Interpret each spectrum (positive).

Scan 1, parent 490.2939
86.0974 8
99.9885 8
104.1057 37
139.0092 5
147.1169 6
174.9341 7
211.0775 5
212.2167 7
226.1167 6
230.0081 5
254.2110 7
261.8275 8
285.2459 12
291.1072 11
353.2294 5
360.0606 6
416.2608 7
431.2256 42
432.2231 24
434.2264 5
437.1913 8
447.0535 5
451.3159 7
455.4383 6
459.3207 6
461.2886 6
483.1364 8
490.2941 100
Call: Composition C22H46NNaO7P+; not identified further. It comes off at 325 s.

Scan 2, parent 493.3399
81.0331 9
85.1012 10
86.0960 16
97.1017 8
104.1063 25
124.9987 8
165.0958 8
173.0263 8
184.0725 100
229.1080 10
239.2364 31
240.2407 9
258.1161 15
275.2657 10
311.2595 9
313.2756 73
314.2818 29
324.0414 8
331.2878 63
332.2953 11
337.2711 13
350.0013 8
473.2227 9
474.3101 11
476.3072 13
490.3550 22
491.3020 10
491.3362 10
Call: Mass differences fit C6H10O5 to 331.2878, C6H12O6 to 313.2756. Small ions: 104.1063 C5H14NO+, 97.1017 C7H13+, 86.0960 C5H12N+, 85.1012 C6H13+. Possible markers: 104.1063 (choline). It comes off at 339 s.

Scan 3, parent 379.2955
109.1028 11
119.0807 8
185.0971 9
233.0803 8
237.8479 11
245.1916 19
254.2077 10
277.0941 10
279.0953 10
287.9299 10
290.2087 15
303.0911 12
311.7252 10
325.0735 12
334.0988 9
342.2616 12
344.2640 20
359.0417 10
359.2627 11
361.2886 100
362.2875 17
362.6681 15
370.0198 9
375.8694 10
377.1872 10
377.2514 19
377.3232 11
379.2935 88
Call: Tentative composition C22H39N2O3+. A better scan would help confirm this. It comes off at 252 s.

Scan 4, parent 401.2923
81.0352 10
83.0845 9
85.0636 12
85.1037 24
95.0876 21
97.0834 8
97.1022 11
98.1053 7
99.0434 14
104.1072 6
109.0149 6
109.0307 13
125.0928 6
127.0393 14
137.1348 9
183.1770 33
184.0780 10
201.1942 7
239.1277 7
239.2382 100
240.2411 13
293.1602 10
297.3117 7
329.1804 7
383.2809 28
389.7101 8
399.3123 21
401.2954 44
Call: Tentative composition C22H41O6+. Confidence 0.54. It comes off at 367 s.
Peaks: 401.2954 C22H41O6+ (precursor); 383.2809 C22H39O5+ (H2O lost); 239.2382 C16H31O+; 183.1770 C12H23O+; 137.1348 C10H17+; 127.0393 C6H7O3+; 109.0307 C6H5O2+; 109.0149 C2H5O5+; 99.0434 C5H7O2+; 97.1022 C7H13+; 95.0876 C7H11+; 85.0636 C5H9O+; 83.0845 C6H11+; 81.0352 C5H5O+

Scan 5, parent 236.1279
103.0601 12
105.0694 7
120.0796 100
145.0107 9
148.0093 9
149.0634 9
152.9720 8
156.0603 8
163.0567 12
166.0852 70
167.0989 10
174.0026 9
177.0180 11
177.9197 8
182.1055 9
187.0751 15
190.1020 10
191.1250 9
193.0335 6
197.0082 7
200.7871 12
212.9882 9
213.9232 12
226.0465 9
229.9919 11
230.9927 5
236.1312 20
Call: Tentative composition C13H18NO3+. Likely class: Carboxylic acids and derivatives. Confidence 0.54. It comes off at 198 s.
Peaks: 236.1312 C13H18NO3+ (precursor); 187.0751 C12H11O2+ (CH7NO lost); 166.0852 C9H12NO2+ (C4H6O lost); 120.0796 C8H10N+; 105.0694 C8H9+
Chance of each structure for C13H17NO3 [M+H]+: Phe-C4:0, CCCC(=O)NC(Cc1ccccc1)C(=O)O, p=37%; 2-(2-methylpropanoylamino)-3-phenylpropanoic acid, CC(C)C(=O)NC(Cc1ccccc1)C(=O)O, p=6%; other, p=57%

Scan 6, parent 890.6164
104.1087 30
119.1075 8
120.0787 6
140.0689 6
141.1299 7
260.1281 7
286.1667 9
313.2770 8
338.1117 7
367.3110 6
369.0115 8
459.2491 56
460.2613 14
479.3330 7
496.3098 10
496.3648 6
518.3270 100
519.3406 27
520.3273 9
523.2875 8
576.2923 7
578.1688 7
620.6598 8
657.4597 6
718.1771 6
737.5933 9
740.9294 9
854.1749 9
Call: Small ions: 141.1299 C9H17O+, 119.1075 C6H15O2+, 104.1087 C5H14NO+. Possible markers: 104.1087 (choline). It comes off at 370 s.

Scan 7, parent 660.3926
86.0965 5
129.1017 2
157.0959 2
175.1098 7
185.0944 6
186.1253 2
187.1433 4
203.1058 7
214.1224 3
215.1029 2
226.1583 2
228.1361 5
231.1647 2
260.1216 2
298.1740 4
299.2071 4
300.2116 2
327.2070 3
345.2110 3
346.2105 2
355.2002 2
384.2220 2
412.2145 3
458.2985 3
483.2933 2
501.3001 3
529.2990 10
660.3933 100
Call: Small ions: 86.0965 C5H12N+. Possible markers: 86.0965 (leucine or isoleucine immonium). It comes off at 177 s.

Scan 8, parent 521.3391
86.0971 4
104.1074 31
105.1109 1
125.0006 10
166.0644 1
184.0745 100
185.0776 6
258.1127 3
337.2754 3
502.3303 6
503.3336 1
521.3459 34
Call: Tentative composition C25H50N2O7P+. This ion alone may not settle the call. Confidence 0.79. It comes off at 352 s.
Peaks: 104.1074 C5H14NO+

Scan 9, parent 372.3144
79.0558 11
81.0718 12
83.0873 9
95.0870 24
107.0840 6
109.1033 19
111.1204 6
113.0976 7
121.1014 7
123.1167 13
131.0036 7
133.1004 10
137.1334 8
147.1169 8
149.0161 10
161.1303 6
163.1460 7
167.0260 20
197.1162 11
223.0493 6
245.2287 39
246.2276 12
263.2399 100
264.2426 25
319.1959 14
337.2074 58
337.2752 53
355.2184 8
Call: C21H42NO4+; most likely C21H38O4 as [M+NH4]+. No structure assigned. Confidence 0.94. It comes off at 406 s.
Peaks: 337.2752 C21H37O3+ (H2O + NH3 lost); 263.2399 C18H31O+; 245.2287 C18H29+; 197.1162 C11H17O3+; 147.1169 C11H15+; 137.1334 C10H17+; 133.1004 C10H13+; 123.1167 C9H15+; 121.1014 C9H13+; 113.0976 C7H13O+; 109.1033 C8H13+; 95.0870 C7H11+; 83.0873 C6H11+; 81.0718 C6H9+; 79.0558 C6H7+

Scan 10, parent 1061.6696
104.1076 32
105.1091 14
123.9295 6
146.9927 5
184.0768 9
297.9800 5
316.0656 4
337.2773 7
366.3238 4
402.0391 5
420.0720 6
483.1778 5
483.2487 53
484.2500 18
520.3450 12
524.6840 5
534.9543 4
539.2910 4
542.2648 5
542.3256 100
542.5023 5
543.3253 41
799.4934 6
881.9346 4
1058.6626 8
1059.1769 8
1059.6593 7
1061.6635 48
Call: Tentative composition C52H100N2NaO14P2+. Much of the strong signal is not assigned to this ion. It comes off at 351 s.

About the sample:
Organism: Homo sapiens
Instrument: impact
Preparation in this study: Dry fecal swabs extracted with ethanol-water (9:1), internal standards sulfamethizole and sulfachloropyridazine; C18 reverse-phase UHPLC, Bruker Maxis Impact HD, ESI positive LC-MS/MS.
Material: feces
Method: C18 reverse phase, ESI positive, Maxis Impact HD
Time: day 18
Extract: ethanol-water (9:1)
Clinical group: healthy
Title: Malawi Legume Study
Tags: Stool, metabolomics
